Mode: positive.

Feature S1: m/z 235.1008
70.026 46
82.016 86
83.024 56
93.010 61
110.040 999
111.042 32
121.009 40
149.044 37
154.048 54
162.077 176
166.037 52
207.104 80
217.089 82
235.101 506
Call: Formula: undetermined. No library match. RT 16 s.

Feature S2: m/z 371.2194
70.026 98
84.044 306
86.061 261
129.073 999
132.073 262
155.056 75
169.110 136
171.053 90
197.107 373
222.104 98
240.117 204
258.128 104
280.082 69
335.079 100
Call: By mass alone: 86.061 C4H8NO+, 84.044 C4H6NO+. Often a marker: 84.044 (glutamate or glutamine fragment); isomers are possible. Formula candidates: C19H35N2OS2+ 0.10. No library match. RT 111 s.

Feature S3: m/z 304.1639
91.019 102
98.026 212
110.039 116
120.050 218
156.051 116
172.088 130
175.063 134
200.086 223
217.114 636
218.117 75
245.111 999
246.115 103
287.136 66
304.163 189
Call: Probably not a sample metabolite as such: magnesium adduct ion, MgC14H29O3Cl+. This scan alone may not settle the call. RT 59 s.

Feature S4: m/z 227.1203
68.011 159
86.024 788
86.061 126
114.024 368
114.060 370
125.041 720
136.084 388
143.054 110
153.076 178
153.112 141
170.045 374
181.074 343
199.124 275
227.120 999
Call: Formula: undetermined. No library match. RT 128 s.

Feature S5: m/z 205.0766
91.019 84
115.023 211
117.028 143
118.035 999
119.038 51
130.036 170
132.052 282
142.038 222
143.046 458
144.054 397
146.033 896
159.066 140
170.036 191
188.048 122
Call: Neutral losses: NH3 to 188.048. Formula: undetermined. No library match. RT 48 s.

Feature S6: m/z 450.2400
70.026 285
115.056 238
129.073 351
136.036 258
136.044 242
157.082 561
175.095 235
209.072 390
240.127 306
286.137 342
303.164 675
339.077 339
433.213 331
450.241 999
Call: Neutral losses: NH3 to 433.213. Formula: undetermined. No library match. RT 36 s.

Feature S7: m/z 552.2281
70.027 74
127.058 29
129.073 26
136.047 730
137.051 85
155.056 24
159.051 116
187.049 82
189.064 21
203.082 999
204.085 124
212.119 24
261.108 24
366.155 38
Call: Formula: undetermined. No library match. RT 59 s.

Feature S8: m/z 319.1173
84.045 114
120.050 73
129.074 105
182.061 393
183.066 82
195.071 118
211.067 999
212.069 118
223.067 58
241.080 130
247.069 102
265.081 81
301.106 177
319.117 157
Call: Neutral losses: H2O to 301.106. By mass alone: 84.045 C4H6NO+. Formula: undetermined. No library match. RT 97 s.

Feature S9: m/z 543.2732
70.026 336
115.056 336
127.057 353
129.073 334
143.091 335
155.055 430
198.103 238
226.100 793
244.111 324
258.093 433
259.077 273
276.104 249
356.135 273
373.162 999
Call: Formula: undetermined. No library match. RT 134 s.

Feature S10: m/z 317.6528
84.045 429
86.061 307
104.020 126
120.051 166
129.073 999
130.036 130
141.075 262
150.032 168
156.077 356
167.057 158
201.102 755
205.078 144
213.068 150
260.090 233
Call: By mass alone: 84.045 C4H6NO+. Often a marker: 84.045 (glutamate or glutamine fragment); isomers are possible. Formula: undetermined. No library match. RT 89 s.

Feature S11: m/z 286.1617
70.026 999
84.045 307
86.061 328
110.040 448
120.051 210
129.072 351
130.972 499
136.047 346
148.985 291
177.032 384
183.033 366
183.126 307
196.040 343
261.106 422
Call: By mass alone: 84.045 C4H6NO+. Often a marker: 84.045 (glutamate or glutamine fragment); isomers are possible. Formula: undetermined. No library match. RT 95 s.

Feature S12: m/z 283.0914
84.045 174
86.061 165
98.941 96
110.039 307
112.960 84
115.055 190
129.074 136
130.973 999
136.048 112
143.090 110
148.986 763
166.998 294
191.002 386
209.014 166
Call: By mass alone: 84.045 C4H6NO+. Often a marker: 84.045 (glutamate or glutamine fragment); isomers are possible. Formula: undetermined. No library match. RT 99 s.

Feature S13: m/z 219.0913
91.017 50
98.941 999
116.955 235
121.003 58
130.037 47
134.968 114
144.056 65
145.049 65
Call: Reads as inorganic or metal-containing ion. RT 109 s.

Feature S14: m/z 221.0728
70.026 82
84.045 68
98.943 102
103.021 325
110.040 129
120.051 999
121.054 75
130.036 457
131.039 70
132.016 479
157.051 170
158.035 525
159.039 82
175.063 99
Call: By mass alone: 84.045 C4H6NO+. Formula: undetermined. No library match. RT 38 s.

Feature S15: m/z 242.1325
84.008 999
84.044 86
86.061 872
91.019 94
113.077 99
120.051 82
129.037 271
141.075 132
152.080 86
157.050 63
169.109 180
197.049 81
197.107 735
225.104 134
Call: By mass alone: 84.044 C4H6NO+. Formula: undetermined. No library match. RT 77 s.

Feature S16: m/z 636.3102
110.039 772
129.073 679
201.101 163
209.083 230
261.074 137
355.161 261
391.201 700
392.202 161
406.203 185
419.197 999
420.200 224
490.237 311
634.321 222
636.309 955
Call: Formula: undetermined. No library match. RT 87 s.

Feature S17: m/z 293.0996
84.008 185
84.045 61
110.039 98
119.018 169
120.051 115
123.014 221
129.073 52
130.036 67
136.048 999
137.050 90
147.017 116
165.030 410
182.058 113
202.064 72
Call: By mass alone: 84.008 C3H2NO2+. Formula: undetermined. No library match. RT 66 s.

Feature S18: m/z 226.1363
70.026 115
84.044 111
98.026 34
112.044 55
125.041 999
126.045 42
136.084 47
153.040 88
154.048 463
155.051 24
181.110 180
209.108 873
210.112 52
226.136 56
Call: Likely formula C14H15N3 ([M+H]+, ion C14H16N3+). Some main peaks are unassigned, so the spectrum may be mixed. RT 21 s.

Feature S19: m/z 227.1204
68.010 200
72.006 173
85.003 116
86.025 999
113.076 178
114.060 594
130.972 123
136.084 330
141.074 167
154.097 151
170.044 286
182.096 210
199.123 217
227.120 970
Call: Formula: undetermined. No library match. RT 83 s.

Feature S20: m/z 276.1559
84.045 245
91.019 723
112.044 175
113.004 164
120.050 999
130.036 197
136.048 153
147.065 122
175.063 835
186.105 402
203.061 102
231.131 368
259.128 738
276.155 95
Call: Neutral losses: NH3 to 259.128. By mass alone: 147.065 C6H11O4+, 84.045 C4H6NO+. Often a marker: 84.045 (glutamate or glutamine fragment); isomers are possible. Formula: undetermined. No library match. RT 41 s.

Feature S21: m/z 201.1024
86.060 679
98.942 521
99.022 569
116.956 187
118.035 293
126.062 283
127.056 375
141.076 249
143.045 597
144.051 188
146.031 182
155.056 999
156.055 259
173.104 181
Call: By mass alone: 156.055 C9H6N3+. Formula: undetermined. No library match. RT 62 s.

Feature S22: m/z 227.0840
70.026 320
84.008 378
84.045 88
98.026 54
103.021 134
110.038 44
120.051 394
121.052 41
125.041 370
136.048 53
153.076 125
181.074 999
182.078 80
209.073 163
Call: Neutral losses: H2O to 209.073. By mass alone: 84.045 C4H6NO+, 84.008 C3H2NO2+. Formula: undetermined. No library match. RT 37 s.

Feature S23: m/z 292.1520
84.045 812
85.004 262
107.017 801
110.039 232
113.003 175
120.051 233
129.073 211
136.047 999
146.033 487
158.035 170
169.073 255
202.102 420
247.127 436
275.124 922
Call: Neutral losses: NH3 to 275.124. By mass alone: 84.045 C4H6NO+. Often a marker: 84.045 (glutamate or glutamine fragment); isomers are possible. Formula: undetermined. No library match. RT 25 s.

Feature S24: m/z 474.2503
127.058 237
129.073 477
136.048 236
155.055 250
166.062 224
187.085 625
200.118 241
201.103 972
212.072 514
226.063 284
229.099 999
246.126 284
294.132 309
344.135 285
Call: Formula: undetermined. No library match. RT 121 s.

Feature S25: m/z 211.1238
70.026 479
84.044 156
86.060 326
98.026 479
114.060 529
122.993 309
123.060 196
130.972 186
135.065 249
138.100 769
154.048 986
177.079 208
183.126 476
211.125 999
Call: Formula: undetermined. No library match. RT 71 s.

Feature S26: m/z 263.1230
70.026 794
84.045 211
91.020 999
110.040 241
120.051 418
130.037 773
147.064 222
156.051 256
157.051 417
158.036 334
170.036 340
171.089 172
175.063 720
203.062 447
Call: Formula: undetermined. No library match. RT 77 s.

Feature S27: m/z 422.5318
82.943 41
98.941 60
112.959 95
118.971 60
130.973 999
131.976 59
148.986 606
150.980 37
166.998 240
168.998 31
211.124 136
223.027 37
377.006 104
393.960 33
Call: Reads as inorganic or metal-containing ion. RT 2 s.

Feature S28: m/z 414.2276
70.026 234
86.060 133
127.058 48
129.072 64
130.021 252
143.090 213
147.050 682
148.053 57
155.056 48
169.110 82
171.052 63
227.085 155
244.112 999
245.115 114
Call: Probably not a sample metabolite as such: magnesium adduct ion, MgC18H36N3O4S+. RT 73 s.

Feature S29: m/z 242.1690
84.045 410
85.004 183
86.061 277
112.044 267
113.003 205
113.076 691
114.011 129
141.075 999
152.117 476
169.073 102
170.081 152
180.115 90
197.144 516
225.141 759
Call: Neutral losses: NH3 to 225.141. Formula: undetermined. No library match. RT 40 s.

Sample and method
Organism or sample type: Staphylococcus sp.
Acquired on: impact HD
Preparation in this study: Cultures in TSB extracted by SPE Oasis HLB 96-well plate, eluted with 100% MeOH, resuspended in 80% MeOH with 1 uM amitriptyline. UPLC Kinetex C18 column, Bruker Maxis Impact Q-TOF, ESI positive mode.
Medium: TSB
Material: culture extract of skin isolate
Extract: SPE HLB, 100% MeOH elution
Setting: human skin isolate
Dataset: Human Skin Microbiome Isolates
Accession: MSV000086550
